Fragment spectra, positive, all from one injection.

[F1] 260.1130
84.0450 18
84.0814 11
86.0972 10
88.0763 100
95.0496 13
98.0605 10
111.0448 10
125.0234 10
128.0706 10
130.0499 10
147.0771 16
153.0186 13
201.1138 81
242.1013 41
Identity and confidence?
Peaks explained: 201.1138 C10H17O4+, 125.0234 C6H5O3+, 95.0496 C6H7O+, 88.0763 C4H10NO+, 84.0814 C5H10N+, 84.0450 C4H6NO+. Ion formula probably C11H18NO6+. RT 0.9 min.

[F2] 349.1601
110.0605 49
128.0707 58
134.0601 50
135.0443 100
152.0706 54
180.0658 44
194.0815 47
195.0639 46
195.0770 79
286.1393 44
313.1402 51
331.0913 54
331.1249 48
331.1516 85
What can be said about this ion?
Peaks explained: 331.1516 C14H23N2O7+, 135.0443 C8H7O2+. Ion formula probably C14H25N2O8+. RT 0.9 min.

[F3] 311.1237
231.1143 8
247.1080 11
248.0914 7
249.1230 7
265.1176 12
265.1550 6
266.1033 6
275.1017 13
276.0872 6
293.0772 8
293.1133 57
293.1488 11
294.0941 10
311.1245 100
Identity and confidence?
Fragment formulas: 293.1133 C14H17N2O5+, 247.1080 C13H15N2O3+, 231.1143 C13H15N2O2+. Likely formula C14H18N2O6 ([M+H]+, ion C14H19N2O6+). RT 1.1 min.

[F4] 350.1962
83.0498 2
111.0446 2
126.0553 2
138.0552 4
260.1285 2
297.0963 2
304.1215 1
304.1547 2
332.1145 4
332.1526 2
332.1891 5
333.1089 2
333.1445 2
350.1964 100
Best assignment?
Ion formula probably C19H28NO5+. A better scan would help confirm this. RT 0.7 min.
Candidates for C19H27NO5 [M+H]+, with the chance of each: 0.12 COc1cc2c(cc1OC)C1CC(O)C(CC(C)C(=O)O)CN1CC2 | 0.88 none of these

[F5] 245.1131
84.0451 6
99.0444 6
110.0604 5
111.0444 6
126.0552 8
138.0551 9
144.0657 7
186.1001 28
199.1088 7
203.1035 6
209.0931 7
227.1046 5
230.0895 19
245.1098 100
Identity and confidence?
Precursor loses 2 H2O to 209.0931, C2H2O to 203.1035, CH2O2 to 199.1088. Small ions: 144.0657 C6H10NO3+, 138.0551 C7H8NO2+, 126.0552 C6H8NO2+, 99.0444 C5H7O2+, 84.0451 C4H6NO+. Commonly read as 84.0451 (glutamate or glutamine fragment), though other structures fit. RT 0.7 min.

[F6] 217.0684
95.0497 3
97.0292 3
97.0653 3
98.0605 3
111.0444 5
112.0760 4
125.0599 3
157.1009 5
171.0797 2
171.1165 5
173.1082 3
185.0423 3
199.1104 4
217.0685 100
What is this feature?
Ion formula probably C7H14NaO6+. A better scan would help confirm this. RT 0.7 min.

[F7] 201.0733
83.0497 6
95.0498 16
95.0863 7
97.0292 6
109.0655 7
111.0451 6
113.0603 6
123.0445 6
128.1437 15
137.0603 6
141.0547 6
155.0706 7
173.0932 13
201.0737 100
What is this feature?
No confident match or formula. RT 0.9 min.

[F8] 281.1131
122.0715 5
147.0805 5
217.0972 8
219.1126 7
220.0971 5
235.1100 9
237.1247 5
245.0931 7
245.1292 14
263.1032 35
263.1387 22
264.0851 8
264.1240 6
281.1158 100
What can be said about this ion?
The ion is C13H17N2O5+. A better scan would help confirm this. RT 1.1 min.

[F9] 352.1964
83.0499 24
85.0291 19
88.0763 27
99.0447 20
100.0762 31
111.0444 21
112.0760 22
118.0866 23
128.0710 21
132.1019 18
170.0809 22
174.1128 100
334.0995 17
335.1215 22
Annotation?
Ranked ion formulas (unconfirmed): C15H30NO8+ (82% of fragment height). Under C15H30NO8+: fragments: 174.1128 C8H16NO3+, 83.0499 C5H7O+. RT 0.9 min.

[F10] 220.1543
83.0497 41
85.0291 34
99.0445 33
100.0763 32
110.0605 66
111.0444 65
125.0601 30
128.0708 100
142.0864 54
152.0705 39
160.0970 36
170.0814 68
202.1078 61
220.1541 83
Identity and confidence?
Assigned ions: 142.0864 C7H12NO2+, 111.0444 C6H7O2+, 110.0605 C6H8NO+. Likely formula C10H21NO4 ([M+H]+, ion C10H22NO4+). RT 0.9 min.

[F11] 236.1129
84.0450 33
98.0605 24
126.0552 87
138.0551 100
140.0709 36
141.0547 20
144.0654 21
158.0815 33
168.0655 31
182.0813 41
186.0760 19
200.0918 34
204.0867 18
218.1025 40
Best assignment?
Main product ions: 218.1025 C9H16NO5+, 182.0813 C9H12NO3+, 138.0551 C7H8NO2+, 126.0552 C6H8NO2+. [M+H]+ of C9H17NO6; probably Methyl 2-acetamido-2-deoxy-glucopyranoside, COC1OC(CO)C(O)C(O)C1NC(C)=O or a near isomer. Likely class: Organooxygen compounds. RT 0.8 min.

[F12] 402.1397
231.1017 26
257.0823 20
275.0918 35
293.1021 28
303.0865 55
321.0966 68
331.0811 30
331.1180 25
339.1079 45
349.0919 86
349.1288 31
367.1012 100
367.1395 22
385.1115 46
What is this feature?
Fragment formulas: 349.0919 C17H17O8+, 339.1079 C16H19O8+, 303.0865 C16H15O6+. Likely formula C17H20O10 ([M+NH4]+, ion C17H24NO10+). RT 0.7 min.

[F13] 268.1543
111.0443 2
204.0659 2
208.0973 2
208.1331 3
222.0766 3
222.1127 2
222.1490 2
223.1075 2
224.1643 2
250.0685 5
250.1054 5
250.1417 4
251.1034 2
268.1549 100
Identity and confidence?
Likely formula C14H21NO4 ([M+H]+, ion C14H22NO4+). A better scan would help confirm this. RT 1.0 min.

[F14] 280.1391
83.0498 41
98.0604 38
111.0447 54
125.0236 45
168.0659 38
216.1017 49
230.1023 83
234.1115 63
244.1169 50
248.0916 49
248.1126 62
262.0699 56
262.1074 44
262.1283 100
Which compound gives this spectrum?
Ion formula probably C11H22NO7+. RT 0.9 min.
Candidates for C11H21NO7 [M+H]+, with the chance of each: 0.29 COC1OC(C)C(NC(=O)C(O)CCO)C(O)C1O | 0.07 COC1C(O)OC(C)C(NC(=O)C(O)CCO)C1O | 0.06 CC(=O)NC1C(O)CC(C)(O)OC1C(O)C(O)CO | 0.58 none of these

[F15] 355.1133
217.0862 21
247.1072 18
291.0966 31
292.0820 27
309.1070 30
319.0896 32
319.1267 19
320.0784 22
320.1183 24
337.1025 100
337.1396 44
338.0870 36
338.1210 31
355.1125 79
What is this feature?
Main product ions: 338.0870 C15H16NO8+, 292.0820 C14H14NO6+. Ion formula probably C15H19N2O8+. RT 1.0 min.

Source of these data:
Source given for the study: environmental samples
MS platform: Q Exactive
Preparation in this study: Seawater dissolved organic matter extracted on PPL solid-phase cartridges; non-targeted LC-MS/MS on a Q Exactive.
Extract: PPL solid-phase extraction
Material: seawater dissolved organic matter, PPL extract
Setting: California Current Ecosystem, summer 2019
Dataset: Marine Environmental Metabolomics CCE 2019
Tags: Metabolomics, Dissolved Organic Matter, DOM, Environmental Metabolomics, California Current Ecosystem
